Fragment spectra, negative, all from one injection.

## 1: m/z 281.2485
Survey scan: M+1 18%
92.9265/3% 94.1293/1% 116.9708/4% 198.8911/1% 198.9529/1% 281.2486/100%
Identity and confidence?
Likely inorganic or metal-containing ion. RT = 2.8 min Energy setting: 30.

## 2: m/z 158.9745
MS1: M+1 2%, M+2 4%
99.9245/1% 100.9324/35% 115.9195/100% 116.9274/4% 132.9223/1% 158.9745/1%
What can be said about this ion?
Likely inorganic or metal-containing ion. RT = 2.8 min Energy setting: 30.

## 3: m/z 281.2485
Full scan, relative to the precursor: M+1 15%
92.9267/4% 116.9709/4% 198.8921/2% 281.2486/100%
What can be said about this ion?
Best ion formula, uncertain: C18H33O2-. RT = 2.9 min Energy setting: 30.

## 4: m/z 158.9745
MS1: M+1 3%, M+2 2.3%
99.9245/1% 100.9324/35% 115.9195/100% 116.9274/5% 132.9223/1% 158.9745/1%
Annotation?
Likely inorganic or metal-containing ion. RT = 2.9 min Energy setting: 30.

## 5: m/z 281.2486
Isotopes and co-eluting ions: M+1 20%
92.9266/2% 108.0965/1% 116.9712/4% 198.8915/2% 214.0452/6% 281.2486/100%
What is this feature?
Likely inorganic or metal-containing ion. A better scan would help confirm this. RT = 2.9 min Energy setting: 30.

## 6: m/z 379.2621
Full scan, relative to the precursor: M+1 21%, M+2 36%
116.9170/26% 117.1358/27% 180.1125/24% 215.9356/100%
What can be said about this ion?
Best ion formula, uncertain: C24H36NaO2-. Another ion of the same compound would help confirm this. Much of the strong signal is not assigned to this ion. RT = 2.9 min Energy setting: 30.

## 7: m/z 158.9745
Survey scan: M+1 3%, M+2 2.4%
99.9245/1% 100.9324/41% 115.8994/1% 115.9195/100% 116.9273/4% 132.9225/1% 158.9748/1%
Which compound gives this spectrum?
Likely inorganic or metal-containing ion. RT = 2.9 min Energy setting: 30.

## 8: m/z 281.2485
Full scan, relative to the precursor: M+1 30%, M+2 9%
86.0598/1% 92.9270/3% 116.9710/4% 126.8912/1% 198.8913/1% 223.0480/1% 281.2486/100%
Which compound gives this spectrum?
Likely inorganic or metal-containing ion. RT = 3.0 min Energy setting: 30.

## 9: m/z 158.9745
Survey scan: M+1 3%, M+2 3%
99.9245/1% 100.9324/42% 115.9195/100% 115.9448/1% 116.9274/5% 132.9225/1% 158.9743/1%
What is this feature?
Likely inorganic or metal-containing ion. RT = 3.0 min Energy setting: 30.

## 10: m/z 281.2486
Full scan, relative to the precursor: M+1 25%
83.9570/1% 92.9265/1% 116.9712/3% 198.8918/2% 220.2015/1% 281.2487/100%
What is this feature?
Likely inorganic or metal-containing ion. A better scan would help confirm this. RT = 3.0 min Energy setting: 30.

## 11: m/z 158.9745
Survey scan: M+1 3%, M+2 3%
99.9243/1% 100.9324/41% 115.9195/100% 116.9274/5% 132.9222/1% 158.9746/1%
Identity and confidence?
Likely inorganic or metal-containing ion. RT = 3.0 min Energy setting: 30.

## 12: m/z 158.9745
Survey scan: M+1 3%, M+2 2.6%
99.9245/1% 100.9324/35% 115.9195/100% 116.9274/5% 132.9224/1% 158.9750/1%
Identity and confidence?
Likely inorganic or metal-containing ion. RT = 3.0 min Energy setting: 30.

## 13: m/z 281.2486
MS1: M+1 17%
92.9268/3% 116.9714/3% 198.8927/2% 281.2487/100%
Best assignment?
Best ion formula, uncertain: C18H33O2-. RT = 3.0 min Energy setting: 30.

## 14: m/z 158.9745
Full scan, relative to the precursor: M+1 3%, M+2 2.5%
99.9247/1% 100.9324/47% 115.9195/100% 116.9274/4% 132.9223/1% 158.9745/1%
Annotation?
Likely inorganic or metal-containing ion. RT = 3.1 min Energy setting: 30.

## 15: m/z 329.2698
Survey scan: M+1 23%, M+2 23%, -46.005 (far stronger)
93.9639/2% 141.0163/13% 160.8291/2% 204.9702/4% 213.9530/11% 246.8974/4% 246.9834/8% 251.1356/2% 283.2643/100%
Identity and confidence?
Losses from the precursor: CH2O2 to 283.2643. Formula candidates: C19H37O4-, score 0.68. RT = 3.1 min Energy setting: 30.

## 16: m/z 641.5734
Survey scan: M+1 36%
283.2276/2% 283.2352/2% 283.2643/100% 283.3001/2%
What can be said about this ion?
Best ion formula, uncertain: C39H77O6-. RT = 3.1 min Energy setting: 30.
Peak formulas, by exact mass: 283.2643 C18H35O2-

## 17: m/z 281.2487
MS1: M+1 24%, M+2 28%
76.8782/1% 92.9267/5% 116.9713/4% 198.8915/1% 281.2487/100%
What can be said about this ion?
Likely inorganic or metal-containing ion. A better scan would help confirm this. RT = 3.2 min Energy setting: 30.

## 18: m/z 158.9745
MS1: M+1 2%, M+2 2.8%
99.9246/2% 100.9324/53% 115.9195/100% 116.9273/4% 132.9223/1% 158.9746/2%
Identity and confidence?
Likely inorganic or metal-containing ion. RT = 3.2 min Energy setting: 30.

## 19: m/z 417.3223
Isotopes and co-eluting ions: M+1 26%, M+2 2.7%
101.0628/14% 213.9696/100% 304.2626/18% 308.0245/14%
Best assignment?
Best ion formula, uncertain: C23H45O6-. Much of the strong signal is not assigned to this ion. RT = 3.2 min Energy setting: 30.

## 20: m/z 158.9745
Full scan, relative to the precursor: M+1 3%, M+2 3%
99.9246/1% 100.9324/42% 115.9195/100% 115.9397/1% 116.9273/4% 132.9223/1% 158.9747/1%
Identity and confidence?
Likely inorganic or metal-containing ion. RT = 3.2 min Energy setting: 30.

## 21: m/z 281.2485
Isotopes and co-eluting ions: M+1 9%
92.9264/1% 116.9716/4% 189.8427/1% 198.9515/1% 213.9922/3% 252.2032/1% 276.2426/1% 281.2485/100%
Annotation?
Likely inorganic or metal-containing ion. RT = 3.2 min Energy setting: 30.

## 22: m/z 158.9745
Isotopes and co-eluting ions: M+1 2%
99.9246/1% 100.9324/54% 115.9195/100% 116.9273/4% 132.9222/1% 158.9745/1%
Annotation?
Likely inorganic or metal-containing ion. RT = 3.2 min Energy setting: 30.

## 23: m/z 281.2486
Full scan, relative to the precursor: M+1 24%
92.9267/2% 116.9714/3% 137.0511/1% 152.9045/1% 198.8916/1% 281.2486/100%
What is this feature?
Likely inorganic or metal-containing ion. A better scan would help confirm this. RT = 3.3 min Energy setting: 30.

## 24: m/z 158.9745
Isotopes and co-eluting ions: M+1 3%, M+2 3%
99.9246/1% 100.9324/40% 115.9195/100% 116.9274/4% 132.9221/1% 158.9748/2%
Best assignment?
Likely inorganic or metal-containing ion. RT = 3.3 min Energy setting: 30.

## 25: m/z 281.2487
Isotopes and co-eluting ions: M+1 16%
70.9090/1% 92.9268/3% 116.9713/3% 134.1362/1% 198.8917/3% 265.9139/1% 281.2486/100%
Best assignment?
Best ion formula, uncertain: C18H33O2-. RT = 3.3 min Energy setting: 30.

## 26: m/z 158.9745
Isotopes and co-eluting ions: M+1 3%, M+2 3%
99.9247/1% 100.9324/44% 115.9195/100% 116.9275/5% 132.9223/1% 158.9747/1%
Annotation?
Likely inorganic or metal-containing ion. RT = 3.3 min Energy setting: 30.

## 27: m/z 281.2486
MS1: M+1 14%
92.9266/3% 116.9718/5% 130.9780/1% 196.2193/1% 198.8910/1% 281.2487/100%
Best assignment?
Best ion formula, uncertain: C18H33O2-. RT = 3.4 min Energy setting: 30.

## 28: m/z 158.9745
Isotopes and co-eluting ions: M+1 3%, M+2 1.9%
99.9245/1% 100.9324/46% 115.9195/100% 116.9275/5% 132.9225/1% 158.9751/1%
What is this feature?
Likely inorganic or metal-containing ion. RT = 3.4 min Energy setting: 30.

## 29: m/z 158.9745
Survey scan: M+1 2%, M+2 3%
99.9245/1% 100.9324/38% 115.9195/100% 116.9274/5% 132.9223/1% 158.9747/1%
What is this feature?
Likely inorganic or metal-containing ion. RT = 3.4 min Energy setting: 30.

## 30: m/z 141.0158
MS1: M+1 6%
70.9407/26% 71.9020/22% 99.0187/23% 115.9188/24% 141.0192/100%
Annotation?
Likely inorganic or metal-containing ion. RT = 3.4 min Energy setting: 30.

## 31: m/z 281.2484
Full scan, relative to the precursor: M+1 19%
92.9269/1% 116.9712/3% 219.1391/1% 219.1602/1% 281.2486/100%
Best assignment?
Likely inorganic or metal-containing ion. A better scan would help confirm this. RT = 3.4 min Energy setting: 30.

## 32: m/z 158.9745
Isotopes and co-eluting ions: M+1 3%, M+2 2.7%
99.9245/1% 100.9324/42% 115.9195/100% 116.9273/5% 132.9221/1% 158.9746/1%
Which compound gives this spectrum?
Likely inorganic or metal-containing ion. RT = 3.5 min Energy setting: 30.

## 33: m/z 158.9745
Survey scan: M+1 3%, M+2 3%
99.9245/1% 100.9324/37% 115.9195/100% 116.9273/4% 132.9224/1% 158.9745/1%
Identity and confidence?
Likely inorganic or metal-containing ion. RT = 3.5 min Energy setting: 30.

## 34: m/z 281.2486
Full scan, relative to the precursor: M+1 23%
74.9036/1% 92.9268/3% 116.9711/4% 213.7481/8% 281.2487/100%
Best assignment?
Likely inorganic or metal-containing ion. A better scan would help confirm this. RT = 3.5 min Energy setting: 30.

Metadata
Organism: Homo sapiens
MS platform: Thermo Q Exactive HF hybrid Orbitrap
Study design: Human iPSC-derived cardiomyocytes with HADHA mutation or knockout were compared with wild type after fatty acid supplementation. Untargeted lipidomics was used to study fatty acid oxidation defects and cardiolipin remodeling.
Sample metadata: genotype: HADHA mutant; mass range: lowmz; material: iPSC-derived cardiomyocytes; method: reversed phase C18, negative mode; time: 12 days; treatment: fatty acid supplementation
Data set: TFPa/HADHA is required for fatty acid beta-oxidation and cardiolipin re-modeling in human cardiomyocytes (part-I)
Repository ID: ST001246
